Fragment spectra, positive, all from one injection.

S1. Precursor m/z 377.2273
[84.079,5%] "C5H10N+"|[86.096,15%] "C5H12N+"|[87.044,10%] "C4H7O2+"|[126.099,5%]|[128.108,6%] "C7H14NO+"|[129.104,6%]|[132.066,6%] "C5H10NO3+"|[140.105,5%] "C8H14NO+"|[141.102,7%] "C7H13N2O+"|[144.102,9%] "C7H14NO2+"|[152.106,9%] "C9H14NO+"|[154.122,13%] "C9H16NO+"|[163.077,6%]|[164.107,19%] "C10H14NO+"|[165.110,8%]|[166.122,6%] "C10H16NO+"|[172.132,9%] "C9H18NO2+"|[177.091,5%] "C11H13O2+"|[181.087,5%]|[182.117,16%] "C10H16NO2+ (loss of C7H17NO5)"|[198.115,5%]|[200.128,48%] "C10H18NO3+ (loss of C7H15NO4)"|[201.124,24%]|[218.139,100%] "C10H20NO4+ (loss of C7H13NO3)"|[219.139,9%]|[229.125,6%]|[323.197,25%] "C17H27N2O4+ (loss of 3 H2O)"|[377.230,8%]
What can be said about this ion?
Likely formula C17H32N2O7 ([M+H]+, ion C17H33N2O7+). Class: Carboxylic acids and derivatives. A better scan would help confirm this. (p = 0.81). RT 3.1 min.

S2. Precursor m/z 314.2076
[83.058,7%]|[84.079,7%] "C5H10N+"|[98.058,6%] "C5H8NO+"|[99.094,4%]|[109.100,4%] "C8H13+"|[110.071,100%] "C5H8N3+"|[111.072,10%]|[112.091,5%]|[116.071,5%] "C5H10NO2+ (loss of C10H18N2O2)"|[123.043,4%] "C7H7O2+ (loss of C8H21N3O2)"|[125.094,4%]|[141.092,5%] "C8H13O2+ (loss of C7H15N3O2)"|[141.128,5%] "C9H17O+ (loss of C6H11N3O3)"|[149.059,10%] "C9H9O2+ (loss of C6H19N3O2)"|[156.075,29%] "C6H10N3O2+ (loss of C9H18O2)"|[157.075,6%] "C10H9N2+ (loss of C5H19NO4)"|[175.085,5%]|[189.062,5%]|[191.080,4%]|[211.143,6%] "C11H19N2O2+ (loss of C4H9NO2)"|[215.141,4%]|[229.157,7%]|[240.181,6%]|[257.154,12%]|[268.202,64%] "C14H26N3O2+ (loss of CH2O2)"|[269.190,11%]|[270.212,8%]|[314.207,58%] "C15H28N3O4+ precursor"
Identity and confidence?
Tentative composition C15H28N3O4+. A better scan would help confirm this. (p = 0.84). RT 1.2 min.

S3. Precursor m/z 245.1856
[84.077,5%]|[84.959,6%]|[86.096,100%] "C5H12N+ (loss of C7H13NO3)"|[87.099,7%]|[93.069,4%] "C7H9+ (loss of C5H16N2O3)"|[109.063,12%] "C7H9O+ (loss of C5H16N2O2)"|[111.044,4%] "C6H7O2+ (loss of C6H18N2O)"|[119.083,5%] "C9H11+ (loss of C3H14N2O3)"|[121.099,5%] "C9H13+ (loss of C3H12N2O3)"|[123.025,5%]|[123.081,15%]|[139.007,5%]|[141.021,6%]|[145.103,5%]|[149.097,4%]|[227.083,6%]|[228.085,5%]
Identity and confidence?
Tentatively Leucylleucine, CC(C)CC(N)C(=O)NC(CC(C)C)C(=O)O or a related isomer (C12H24N2O3, [M+H]+). Class: Carboxylic acids and derivatives. (p = 0.63). RT 3.2 min.

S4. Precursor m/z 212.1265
[79.054,8%] "C6H7+ (loss of C5H11NO3)"|[80.049,6%] "C5H6N+ (loss of C6H12O3)"|[81.058,8%]|[95.083,11%]|[96.081,26%] "C6H10N+ (loss of C5H8O3)"|[106.064,9%] "C7H8N+ (loss of C4H10O3)"|[107.072,8%]|[110.058,20%] "C6H8NO+ (loss of C5H10O2)"|[111.065,8%]|[121.100,6%] "C9H13+ (loss of C2H5NO3)"|[122.092,5%]|[123.070,17%]|[124.075,100%] "C7H10NO+ (loss of C4H8O2)"|[124.110,8%] "C8H14N+ (loss of C3H4O3)"|[125.082,18%]|[129.071,5%]|[132.081,6%] "C9H10N+ (loss of C2H8O3)"|[136.074,8%] "C8H10NO+ (loss of C3H8O2)"|[137.084,8%]|[138.090,89%] "C8H12NO+ (loss of C3H6O2)"|[139.092,5%]|[140.104,16%]|[148.111,7%] "C10H14N+ (loss of CH2O2 + H2O)"|[149.094,9%] "C10H13O+ (loss of CH5NO2)"|[151.089,15%]|[166.121,15%] "C10H16NO+ (loss of CH2O2)"|[167.094,6%]|[176.107,6%] "C11H14NO+ (loss of 2 H2O)"
Identity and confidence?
Likely formula C11H17NO3 ([M+H]+, ion C11H18NO3+). (p = 0.85). RT 3.5 min.

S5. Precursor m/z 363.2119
[84.081,9%] "C5H10N+"|[86.096,20%] "C5H12N+"|[93.068,11%] "C7H9+"|[96.046,10%] "C5H6NO+"|[110.072,10%]|[114.054,9%] "C5H8NO2+"|[116.070,12%] "C5H10NO2+"|[128.107,7%] "C7H14NO+"|[140.071,14%] "C7H10NO2+"|[146.060,31%] "C9H8NO+"|[150.091,7%] "C9H12NO+"|[158.084,7%]|[159.092,11%] "C10H11N2+"|[164.107,28%] "C10H14NO+ (loss of C6H17NO6)"|[166.123,21%] "C10H16NO+ (loss of C6H15NO6)"|[170.076,7%]|[181.084,7%] "C10H13O3+ (loss of C6H18N2O4)"|[182.118,15%] "C10H16NO2+ (loss of C6H15NO5)"|[188.071,100%] "C11H10NO2+ (loss of C5H21NO5)"|[196.098,8%]|[200.128,77%] "C10H18NO3+ (loss of C6H13NO4)"|[203.100,7%] "C8H15N2O4+ (loss of C8H16O3)"|[205.095,19%]|[218.138,14%] "C10H20NO4+ (loss of C6H11NO3)"|[223.154,9%]|[263.176,9%] "C15H23N2O2+ (loss of CH8O5)"|[309.181,37%] "C16H25N2O4+ (loss of 3 H2O)"|[310.183,8%]
Which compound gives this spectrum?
Likely formula C16H30N2O7 ([M+H]+, ion C16H31N2O7+). A better scan would help confirm this. (p = 0.82). RT 1.1 min.

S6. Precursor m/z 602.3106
[70.064,5%] "C4H8N+"|[86.097,7%] "C5H12N+"|[141.069,6%] "C11H9+"|[143.119,6%]|[169.096,5%] "C8H13N2O2+"|[171.110,7%] "C8H15N2O2+"|[183.075,33%] "C8H11N2O3+"|[184.080,6%]|[187.109,7%] "C13H15O+"|[196.143,10%] "C10H18N3O+"|[197.127,6%] "C10H17N2O2+"|[198.086,6%] "C8H12N3O3+"|[201.122,5%] "C9H17N2O3+"|[211.069,13%]|[213.124,100%]|[214.125,12%]|[214.151,7%]|[217.117,14%]|[225.124,8%]|[229.091,5%]|[247.077,16%]|[263.129,5%] "C16H15N4+"|[275.068,8%]|[356.180,6%] "C16H26N3O6+"|[360.156,23%]|[361.162,5%]|[397.176,15%]|[584.301,7%] "C25H42N7O9+ (loss of H2O)"
What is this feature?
Tentative composition C25H44N7O10+. A better scan would help confirm this. (p = 0.64). RT 3.3 min.

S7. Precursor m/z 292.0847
[74.060,11%] "C3H8NO+"|[79.052,16%] "C6H7+"|[81.070,15%] "C6H9+"|[83.047,11%] "C5H7O+"|[84.080,14%] "C5H10N+"|[86.060,9%] "C4H8NO+"|[86.096,13%] "C5H12N+"|[96.046,8%]|[97.063,23%] "C6H9O+ (loss of C5H9NO5S)"|[109.064,9%] "C7H9O+ (loss of C4H9NO5S)"|[111.044,13%] "C6H7O2+ (loss of C5H11NO4S)"|[113.071,9%]|[122.028,8%] "C3H8NO2S+ (loss of C8H10O4)"|[123.080,11%]|[125.060,100%] "C7H9O2+ (loss of C4H9NO4S)"|[126.063,12%]|[131.081,9%]|[132.012,22%] "C4H6NO2S+ (loss of C7H12O4)"|[132.102,11%] "C6H14NO2+ (loss of C5H4O4S)"|[135.045,9%]|[149.010,8%]|[153.054,50%] "C8H9O3+ (loss of C3H9NO3S)"|[154.064,8%] "C11H8N+ (loss of H10O6S)"|[168.046,9%] "C8H10NOS+ (loss of C3H8O5)"|[186.057,10%] "C8H12NO2S+ (loss of C3H6O4)"|[198.112,10%] "C10H16NO3+ (loss of CH2O3S)"|[210.056,13%] "C10H12NO2S+ (loss of CH6O4)"|[232.066,8%]
What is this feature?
Likely formula C11H17NO6S ([M+H]+, ion C11H18NO6S+). (p = 0.78). RT 0.9 min.

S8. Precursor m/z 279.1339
[70.065,5%] "C4H8N+"|[83.050,5%] "C5H7O+ (loss of C9H12N2O3)"|[91.054,19%] "C7H7+ (loss of C7H12N2O4)"|[93.069,2%]|[95.085,15%] "C7H11+ (loss of C7H8N2O4)"|[101.059,6%] "C5H9O2+ (loss of C9H10N2O2)"|[105.001,2%]|[107.049,2%]|[109.065,3%]|[110.069,4%]|[112.078,2%]|[116.070,27%] "C5H10NO2+ (loss of C9H9NO2)"|[118.066,3%]|[119.049,21%] "C8H7O+ (loss of C6H12N2O3)"|[120.050,2%]|[120.081,3%]|[123.079,5%]|[127.056,2%]|[127.077,3%]|[131.016,3%]|[132.047,3%]|[136.076,100%] "C8H10NO+ (loss of C6H9NO3)"|[137.079,5%]|[139.074,5%] "C8H11O2+ (loss of C6H8N2O2)"|[147.046,2%]|[148.043,6%]|[160.041,3%]|[178.053,5%]
Identity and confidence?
Tentatively tyrosyl-proline, NC(Cc1ccc(O)cc1)C(=O)N1CCCC1C(=O)O or a related isomer (C14H18N2O4, [M+H]+). Class: Carboxylic acids and derivatives. (p = 0.58). RT 0.8 min.
Chance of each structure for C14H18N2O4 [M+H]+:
  58% tyrosyl-proline, NC(Cc1ccc(O)cc1)C(=O)N1CCCC1C(=O)O
  42% something else

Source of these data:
Organism: Homo sapiens
Mass spectrometer: maXis
Study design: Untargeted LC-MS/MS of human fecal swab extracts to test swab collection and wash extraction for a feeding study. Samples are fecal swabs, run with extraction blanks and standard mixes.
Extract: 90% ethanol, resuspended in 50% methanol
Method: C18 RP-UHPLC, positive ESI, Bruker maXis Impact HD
Material: feces (swab extract)
Data set: feeding study
